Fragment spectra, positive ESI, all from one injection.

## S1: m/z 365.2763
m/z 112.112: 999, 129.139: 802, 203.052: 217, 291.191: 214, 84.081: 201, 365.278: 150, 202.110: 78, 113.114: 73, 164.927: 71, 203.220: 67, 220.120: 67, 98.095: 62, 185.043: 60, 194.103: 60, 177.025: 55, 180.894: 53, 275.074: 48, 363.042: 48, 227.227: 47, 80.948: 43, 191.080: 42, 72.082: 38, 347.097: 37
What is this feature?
By mass alone: 129.139 C7H17N2+, 112.112 C7H14N+, 84.081 C5H10N+. Possible markers: 84.081 (lysine or pipecolate immonium). RT 0.2 min.

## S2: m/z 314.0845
m/z 137.060: 999 <C8H9O2+>, 314.084: 569 <precursor>, 296.074: 465 <C12H11N5NaO3+ (H2O lost)>, 136.062: 239 <C7H8N2O+•>, 132.101: 155, 162.077: 152 <C7H8N5+>, 224.052: 108 <C8H8N4O4+•>, 280.105: 95, 86.097: 88, 196.094: 81, 297.076: 76, 143.030: 71, 201.062: 64, 144.063: 63, 154.967: 55, 236.125: 53, 278.065: 49, 154.086: 47 <C8H12NO2+>, 202.069: 47 <C7H9N5NaO+>, 312.132: 43, 182.080: 42 <C9H12NO3+>, 122.034: 37, 123.046: 37, 147.045: 34, 149.058: 33, 97.030: 30, 138.057: 30, 165.055: 29
Annotation?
[M+Na]+ of C12H13N5O4; best candidate, uncertain: Toyocamycin, N#Cc1cn(C2OC(CO)C(O)C2O)c2ncnc(N)c12. RT 0.4 min.
Candidates for C12H13N5O4 [M+Na]+, with the chance of each: Toyocamycin, N#Cc1cn(C2OC(CO)C(O)C2O)c2ncnc(N)c12 58%; none of these 42%

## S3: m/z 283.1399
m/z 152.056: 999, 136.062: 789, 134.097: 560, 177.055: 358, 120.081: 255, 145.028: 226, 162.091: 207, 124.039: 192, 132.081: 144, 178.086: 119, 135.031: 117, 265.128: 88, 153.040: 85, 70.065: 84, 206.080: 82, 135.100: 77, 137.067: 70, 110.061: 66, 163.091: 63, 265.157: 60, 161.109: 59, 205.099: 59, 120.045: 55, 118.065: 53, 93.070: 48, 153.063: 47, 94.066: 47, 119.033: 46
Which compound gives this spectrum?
Tentative composition C12H19N4O4+. A better scan would help confirm this. RT 0.4 min.

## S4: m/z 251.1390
m/z 163.039: 999 <C9H7O3+ (C4H12N2 lost)>, 135.044: 279 <C8H7O2+>, 145.028: 251, 117.032: 104, 164.042: 86, 146.033: 32, 136.047: 23, 174.101: 22, 160.074: 20, 234.114: 19, 89.037: 17, 148.114: 16, 144.083: 14, 189.063: 14, 160.114: 14, 152.071: 14, 137.056: 13, 122.102: 13, 118.037: 13, 133.092: 13
Identity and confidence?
Tentatively Caffeoyl putrescin, NCCCCNC(=O)C=Cc1ccc(O)c(O)c1 or a related isomer (C13H18N2O3, [M+H]+). A better scan would help confirm this. RT 0.7 min.
Candidates for C13H18N2O3 [M+H]+, with the chance of each: Caffeoyl putrescin, NCCCCNC(=O)C=Cc1ccc(O)c(O)c1 39%; none of these 61%

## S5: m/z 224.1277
m/z 121.029: 999 <C7H5O2+>, 165.056: 852, 120.081: 176 <C8H10N+>, 166.057: 88, 108.044: 67 <C6H6NO+>, 119.072: 63, 176.106: 58 <C11H14NO+ (CH4O2 lost)>, 122.031: 58, 158.094: 54, 121.007: 50, 103.055: 47 <C8H7+>, 160.039: 47, 136.077: 40, 80.050: 38, 129.106: 29, 120.043: 28, 94.065: 28
Identity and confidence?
Likely formula C12H18NO3 ([M]+, ion C12H18NO3+). A better scan would help confirm this. RT 0.7 min.
Candidates for C12H18NO3 [M]+, with the chance of each: 4-Hydroxybenzoylcholine, C[N+](C)(C)CCOC(=O)c1ccc(O)cc1 24%; none of these 76%

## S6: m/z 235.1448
m/z 147.045: 999 <C9H7O2+ (C4H12N2 lost)>, 119.049: 331 <C8H7O+>, 148.048: 103, 91.054: 58 <C7H7+>, 147.017: 45, 200.066: 45
What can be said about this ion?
[M+H]+ of C13H18N2O2; best candidate, uncertain: Coumaroyl putrescin, NCCCCNC(=O)C=Cc1ccc(O)cc1. Class: Cinnamic acids and derivatives. RT 0.8 min.
Candidates for C13H18N2O2 [M+H]+, with the chance of each: Coumaroyl putrescin, NCCCCNC(=O)C=Cc1ccc(O)cc1 58%; none of these 42%

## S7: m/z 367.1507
m/z 188.071: 999 <C11H10NO2+>, 146.060: 815 <C9H8NO+>, 144.079: 443, 156.080: 437 <C11H10N+>, 229.096: 326 <C13H13N2O2+>, 332.115: 251, 130.065: 239 <C9H8N+ indolylmethyl (quinolinium)>, 170.059: 226 <C11H8NO+>, 132.082: 219, 118.065: 194 <C8H8N+>, 218.066: 177 <C8H12NO6+>, 183.093: 160, 258.110: 152 <C12H18O6+•>, 230.082: 136 <C16H10N2+•>, 189.075: 134, 168.082: 117, 120.083: 108, 276.126: 103, 147.062: 101, 240.101: 82 <C15H14NO2+>, 303.136: 81, 349.138: 80 <C17H21N2O6+ (H2O lost)>, 212.069: 75, 145.086: 67, 202.072: 65, 184.072: 60, 198.094: 59, 296.091: 57 <C17H14NO4+ (H9NO3 lost)>
Identity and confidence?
Likely 1-beta-D-Glucopyranosyl-L-tryptophan, NC(Cc1cn(C2OC(CO)C(O)C(O)C2O)c2ccccc12)C(=O)O (C17H22N2O7, [M+H]+). RT 0.9 min.
Candidates for C17H22N2O7 [M+H]+, with the chance of each: 1-beta-D-Glucopyranosyl-L-tryptophan, NC(Cc1cn(C2OC(CO)C(O)C(O)C2O)c2ccccc12)C(=O)O 70%; Tryptophan 2-C-mannoside, NC(Cc1c(C2OC(CO)C(O)C(O)C2O)[nH]c2ccccc12)C(=O)O 9%; none of these 21%

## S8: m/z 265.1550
m/z 177.055: 999, 145.029: 863 <C9H5O2+>, 149.060: 280 <C9H9O2+>, 117.034: 271 <C8H5O+>, 146.032: 78, 178.058: 58, 134.035: 54, 246.172: 41, 89.040: 28, 150.061: 22, 228.163: 17, 146.062: 17, 147.043: 17, 118.038: 15, 135.045: 14, 163.039: 14, 207.067: 11, 137.061: 10, 162.028: 10, 120.082: 10
What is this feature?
Likely formula C14H20N2O3 ([M+H]+, ion C14H21N2O3+). A better scan would help confirm this. RT 1.0 min.

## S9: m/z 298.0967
m/z 136.062: 999 <C5H6N5+ protonated adenine>, 164.095: 155 <C9H12N2O+•>, 137.064: 105, 119.035: 30, 121.029: 27, 129.102: 27, 86.094: 23
Best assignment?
Likely 5'-methylthioadenosine, CSCC1OC(n2cnc3c(N)ncnc32)C(O)C1O (C11H15N5O3S, [M+H]+). RT 1.0 min.
Candidates for C11H15N5O3S [M+H]+, with the chance of each: 5'-methylthioadenosine, CSCC1OC(n2cnc3c(N)ncnc32)C(O)C1O 72%; none of these 28%

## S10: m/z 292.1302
m/z 120.081: 999 <C8H10N+>, 186.090: 164 <C12H12NO+>, 166.087: 154, 84.046: 117, 103.054: 110 <C8H7+>, 232.099: 77, 121.084: 53, 131.049: 50 <C9H7O+>, 107.049: 50 <C7H7O+>, 149.059: 48 <C9H9O2+>, 130.050: 39, 136.079: 39, 188.076: 34, 278.103: 28, 146.060: 25, 100.076: 23, 121.065: 21, 147.044: 20
What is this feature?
Tentative composition C14H18N3O4+. A better scan would help confirm this. RT 1.5 min.
Candidates for C14H17N3O4 [M+H]+, with the chance of each: NC(CO)C(=O)NC(Cc1c[nH]c2ccccc12)C(=O)O 27%; none of these 73%

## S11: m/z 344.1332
m/z 147.045: 999 <C9H7O2+>, 165.056: 181 <C12H7N+•>, 163.037: 171, 148.050: 94, 119.049: 70 <C8H7O+>, 181.052: 55, 99.044: 45 <C5H7O2+>, 127.039: 44 <C6H7O3+>
Identity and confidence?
Likely formula C15H18O8 ([M+NH4]+, ion C15H22NO8+). A better scan would help confirm this. RT 1.8 min.
Candidates for C15H18O8 [M+NH4]+, with the chance of each: O=C(O)C=Cc1ccccc1OC1OC(CO)C(O)C(O)C1O 24%; O=C(C=Cc1ccccc1O)OC1OC(CO)C(O)C(O)C1O 3%; none of these 73%

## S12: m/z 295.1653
m/z 175.039: 999, 207.066: 991 <C11H11O4+ (C4H12N2 lost)>, 147.044: 373 <C9H7O2+>, 119.049: 255 <C8H7O+>, 176.042: 128, 120.082: 74, 179.069: 69 <C10H11O3+>, 157.040: 64, 148.049: 61, 208.071: 61, 145.027: 49, 91.056: 48, 120.053: 42, 149.055: 34, 103.056: 34
Annotation?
The ion is C15H23N2O4+. RT 2.8 min.

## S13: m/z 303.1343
m/z 195.092: 999 <C13H11N2+>, 285.124: 340 <C16H17N2O3+ (H2O lost)>, 196.095: 149, 207.092: 93 <C14H11N2+ (C2H8O4 lost)>, 286.125: 63, 303.134: 54 <precursor>, 206.085: 42, 225.103: 39, 267.116: 38, 208.098: 34, 224.094: 34, 182.085: 33, 237.105: 23, 181.077: 23, 221.108: 22, 197.101: 20, 120.082: 19, 249.104: 19, 197.068: 18, 241.098: 18, 209.105: 14, 220.103: 14, 143.117: 12, 287.133: 11, 242.095: 11, 239.113: 10
What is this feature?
[M+H]+ of C16H18N2O4; best candidate, uncertain: Aspergillspin B, OCC(O)C(O)CC(O)c1nccc2c1[nH]c1ccccc12. RT 2.8 min.
Candidates for C16H18N2O4 [M+H]+, with the chance of each: Aspergillspin B, OCC(O)C(O)CC(O)c1nccc2c1[nH]c1ccccc12 63%; none of these 37%

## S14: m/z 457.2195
m/z 207.065: 999 <C11H11O4+>, 175.039: 259 <C10H7O3+>, 129.101: 234 <C6H13N2O+>, 110.071: 133, 373.176: 116 <C20H25N2O5+ (CH8O4 lost)>, 86.098: 111, 208.070: 91, 147.045: 90, 84.045: 87 <C4H6NO+>, 102.055: 83 <C4H8NO2+>, 226.122: 82 <C15H16NO+>, 119.051: 75, 120.079: 74, 84.085: 71, 115.087: 66, 129.065: 63 <C5H9N2O2+>, 403.184: 53 <C21H27N2O6+ (3 H2O lost)>, 243.088: 52, 359.135: 52, 242.153: 52 <C16H20NO+>, 185.167: 50, 176.039: 50, 136.076: 49 <C8H10NO+>, 358.200: 47
What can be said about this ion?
Likely formula C21H32N2O9 ([M+H]+, ion C21H33N2O9+). A better scan would help confirm this. RT 2.9 min.
Candidates for C21H32N2O9 [M+H]+, with the chance of each: COc1cc(C=CC(=O)NCCCCNCC(=O)C(O)C(O)C(O)CO)cc(OC)c1O (in silico) 15%; none of these 85%

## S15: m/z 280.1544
m/z 221.081: 999 <C12H13O4+ (C3H9N lost)>, 177.055: 461 <C10H9O3+ feruloyl acylium>, 145.028: 344 <C9H5O2+>, 124.087: 200, 204.044: 145, 156.012: 116, 222.083: 87, 92.049: 86 <C6H6N+>, 108.044: 82 <C6H6NO+>, 178.059: 51, 186.037: 50, 149.060: 47 <C9H9O2+>, 206.055: 47, 213.112: 45 <C11H17O4+ (C4H5N lost)>, 146.033: 42, 125.087: 35, 117.032: 33, 205.047: 30, 110.067: 30, 123.078: 27, 122.071: 24, 134.033: 19, 120.080: 19
Best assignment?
Likely Feruloylcholine, COc1cc(C=CC(=O)OCC[N+](C)(C)C)ccc1O (C15H22NO4, [M]+). RT 2.9 min.
Candidates for C15H22NO4 [M]+, with the chance of each: Feruloylcholine, COc1cc(C=CC(=O)OCC[N+](C)(C)C)ccc1O 75%; COc1ccc(C=CC(=O)OCC[N+](C)(C)C)cc1O 5%; none of these 20%

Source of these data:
Source given for the study: food metagenome
Instrument: maXis
Study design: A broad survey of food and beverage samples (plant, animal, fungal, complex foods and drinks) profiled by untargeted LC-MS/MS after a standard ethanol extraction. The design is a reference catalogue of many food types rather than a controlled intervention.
Run details: material: Hot_pepper_sauce; method: C18 reverse phase UHPLC, ESI positive, Bruker maXis impact HD; extract: ethanol-water (19:1); food category: food_source_plant; setting: solid material, frozen
Project: GFOP - Food - Beverage - Data set 1
